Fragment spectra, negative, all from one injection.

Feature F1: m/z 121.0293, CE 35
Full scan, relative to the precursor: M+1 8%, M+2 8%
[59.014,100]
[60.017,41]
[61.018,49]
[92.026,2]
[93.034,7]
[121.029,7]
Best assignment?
Likely formula C7H6O2 ([M-H]-, ion C7H5O2-). tR 14.6 min.

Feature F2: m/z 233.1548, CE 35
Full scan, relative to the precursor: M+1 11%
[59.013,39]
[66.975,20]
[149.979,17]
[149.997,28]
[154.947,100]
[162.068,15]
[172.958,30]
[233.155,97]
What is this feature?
Ion formula C15H21O2-; adduct and structure open. A better scan would help confirm this. Much of the strong signal is not assigned to this ion. tR 14.6 min.

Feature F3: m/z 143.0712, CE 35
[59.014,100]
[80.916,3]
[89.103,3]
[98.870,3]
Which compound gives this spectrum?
Likely formula C7H12O3 ([M-H]-, ion C7H11O3-). The spectrum may be mixed. tR 14.6 min.
Fragment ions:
59.014 C2H3O2- (C5H8O lost)

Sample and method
Organism or sample type: Vibrio cholerae
Instrument: Thermo Fusion Orbitrap
Genotype: wild type
Strain: N16961 background
Material: bacterial cells
Method: hilic neg
Sample metadata: sample source: Bacterial origin
Data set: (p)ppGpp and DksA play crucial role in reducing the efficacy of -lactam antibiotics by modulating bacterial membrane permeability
